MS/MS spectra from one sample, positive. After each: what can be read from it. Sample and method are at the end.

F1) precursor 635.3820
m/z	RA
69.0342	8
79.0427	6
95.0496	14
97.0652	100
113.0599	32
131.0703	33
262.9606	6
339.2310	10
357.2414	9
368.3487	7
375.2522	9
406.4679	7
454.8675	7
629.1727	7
Ion C35H55O10+, likely [M+H]+ of C35H54O10; structure open. Likely class: Steroids and steroid derivatives. Confidence 0.88. It comes off at 16.1 min.
Assigned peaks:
375.2522: C23H35O4+
357.2414: C23H33O3+
339.2310: C23H31O2+
131.0703: C6H11O3+
113.0599: C6H9O2+
97.0652: C6H9O+
95.0496: C6H7O+
69.0342: C4H5O+
Chance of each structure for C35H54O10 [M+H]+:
CC1OC(OC2C(O)CC(OC3CCC4(C)C(CCC5C4CCC4(C)C(C6=CC(=O)OC6)CCC54O)C3)OC2C)CC(O)C1O, p=0.44
other, p=0.56

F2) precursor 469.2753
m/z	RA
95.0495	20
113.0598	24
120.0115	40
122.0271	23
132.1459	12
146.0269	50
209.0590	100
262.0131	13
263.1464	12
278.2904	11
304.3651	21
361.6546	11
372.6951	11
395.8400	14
Small ions: 113.0598 C6H9O2+, 95.0495 C6H7O+. It comes off at 16.1 min.

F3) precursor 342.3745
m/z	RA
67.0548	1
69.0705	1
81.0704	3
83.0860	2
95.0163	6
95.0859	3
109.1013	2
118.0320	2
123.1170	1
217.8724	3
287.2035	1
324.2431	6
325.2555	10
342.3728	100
Small ions: 123.1170 C9H15+, 109.1013 C8H13+, 95.0859 C7H11+, 83.0860 C6H11+, 81.0704 C6H9+, 69.0705 C5H9+, 67.0548 C5H7+. It comes off at 16.2 min.

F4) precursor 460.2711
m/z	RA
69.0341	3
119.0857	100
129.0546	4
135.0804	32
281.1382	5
Small ions: 119.0857 C9H11+. Candidate ion formulas, none certain: C26H38NO6+ 0.31. It comes off at 16.2 min.

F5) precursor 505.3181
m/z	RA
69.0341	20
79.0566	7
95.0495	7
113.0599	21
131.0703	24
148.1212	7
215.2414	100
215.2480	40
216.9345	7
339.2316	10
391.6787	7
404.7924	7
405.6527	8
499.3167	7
Tentative composition C29H45O7+. Some main peaks are unassigned, so the spectrum may be mixed. It comes off at 16.1 min.

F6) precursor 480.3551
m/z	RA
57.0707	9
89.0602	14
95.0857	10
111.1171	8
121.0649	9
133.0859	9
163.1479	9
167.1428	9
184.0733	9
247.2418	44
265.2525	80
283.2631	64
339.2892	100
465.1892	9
Small ions: 163.1479 C12H19+, 121.0649 C8H9O+, 111.1171 C8H15+, 95.0857 C7H11+, 89.0602 C4H9O2+, 57.0707 C4H9+. Candidate ion formulas, none certain: C24H50NO8+ 0.16. It comes off at 16.2 min.

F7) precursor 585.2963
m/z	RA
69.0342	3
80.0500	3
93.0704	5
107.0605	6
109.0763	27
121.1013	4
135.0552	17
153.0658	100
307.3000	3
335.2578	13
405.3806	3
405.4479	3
Small ions: 109.0763 C6H9N2+, 107.0605 C6H7N2+. Candidate ion formulas, none certain: C35H41N2O6+ 0.09. It comes off at 16.3 min.

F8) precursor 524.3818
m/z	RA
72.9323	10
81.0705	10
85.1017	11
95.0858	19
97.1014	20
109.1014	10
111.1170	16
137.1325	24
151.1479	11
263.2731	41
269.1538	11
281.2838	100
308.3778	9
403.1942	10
Small ions: 151.1479 C11H19+, 137.1325 C10H17+, 111.1170 C8H15+, 109.1014 C8H13+, 97.1014 C7H13+, 95.0858 C7H11+, 85.1017 C6H13+, 81.0705 C6H9+. Candidate ion formulas, none certain: C26H54NO9+ 0.21. It comes off at 16.3 min.

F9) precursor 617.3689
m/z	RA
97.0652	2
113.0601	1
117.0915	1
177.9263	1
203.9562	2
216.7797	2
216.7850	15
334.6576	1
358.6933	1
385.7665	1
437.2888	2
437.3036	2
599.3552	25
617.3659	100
Composition C35H53O9+; not identified further. This ion alone may not settle the call. It comes off at 16.1 min.

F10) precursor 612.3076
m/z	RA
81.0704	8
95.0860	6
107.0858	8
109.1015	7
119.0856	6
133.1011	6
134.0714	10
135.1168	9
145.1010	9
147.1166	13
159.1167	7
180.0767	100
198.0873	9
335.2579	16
Small ions: 159.1167 C12H15+, 147.1166 C11H15+, 145.1010 C11H13+, 135.1168 C10H15+, 134.0714 C7H8N3+, 133.1011 C10H13+, 119.0856 C9H11+, 109.1015 C8H13+, 107.0858 C8H11+, 95.0860 C7H11+, 81.0704 C6H9+. It comes off at 16.0 min.

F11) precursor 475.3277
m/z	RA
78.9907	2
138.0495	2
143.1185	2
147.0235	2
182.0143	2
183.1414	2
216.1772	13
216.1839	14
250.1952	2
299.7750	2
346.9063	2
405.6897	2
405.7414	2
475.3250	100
Small ions: 143.1185 C7H15N2O+. It comes off at 16.2 min.

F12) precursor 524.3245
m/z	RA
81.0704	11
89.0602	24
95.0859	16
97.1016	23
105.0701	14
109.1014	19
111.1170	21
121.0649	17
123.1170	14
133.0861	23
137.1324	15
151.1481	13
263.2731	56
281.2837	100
Small ions: 151.1481 C11H19+, 137.1324 C10H17+, 133.0861 C6H13O3+, 123.1170 C9H15+, 121.0649 C8H9O+, 111.1170 C8H15+, 109.1014 C8H13+, 105.0701 C8H9+, 97.1016 C7H13+, 95.0859 C7H11+, 89.0602 C4H9O2+, 81.0704 C6H9+. Candidate ion formulas, none certain: C28H46NO8+ 0.21; C25H50NO8S+ 0.09. It comes off at 16.2 min.

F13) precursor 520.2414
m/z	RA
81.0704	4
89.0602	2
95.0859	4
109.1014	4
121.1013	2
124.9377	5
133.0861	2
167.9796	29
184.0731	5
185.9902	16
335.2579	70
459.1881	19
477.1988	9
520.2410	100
Small ions: 109.1014 C8H13+, 95.0859 C7H11+, 81.0704 C6H9+. It comes off at 16.4 min.

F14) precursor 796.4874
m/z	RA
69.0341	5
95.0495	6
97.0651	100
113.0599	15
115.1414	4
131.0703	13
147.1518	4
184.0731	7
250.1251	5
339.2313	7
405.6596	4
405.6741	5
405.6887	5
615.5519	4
Ion C42H70NO13+, likely [M+NH4]+ of C42H66O13; structure open. Likely class: Steroids and steroid derivatives. Confidence 0.89. It comes off at 16.1 min.
Assigned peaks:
339.2313: C23H31O2+
131.0703: C6H11O3+
113.0599: C6H9O2+
97.0651: C6H9O+
95.0495: C6H7O+
69.0341: C4H5O+

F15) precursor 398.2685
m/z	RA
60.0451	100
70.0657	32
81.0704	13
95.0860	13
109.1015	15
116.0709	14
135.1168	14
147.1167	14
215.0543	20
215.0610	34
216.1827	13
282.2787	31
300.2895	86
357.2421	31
Tentative composition C18H41NO6P+. Confidence 0.58. It comes off at 16.2 min.
Assigned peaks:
357.2421: C16H38O6P+
300.2895: C18H38NO2+
147.1167: C11H15+
135.1168: C10H15+
116.0709: C5H10NO2+
109.1015: C8H13+
95.0860: C7H11+
81.0704: C6H9+
70.0657: C4H8N+
60.0451: C2H6NO+

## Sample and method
Organism: Euploea core
Mass spectrometer: Q Exactive
Study design: Untargeted metabolomics of a gut segment (midgut, MG1) from the butterfly Euploea core.
Dataset: Euploeacore ECMG1gutsegment untargeted mzxml
Accession: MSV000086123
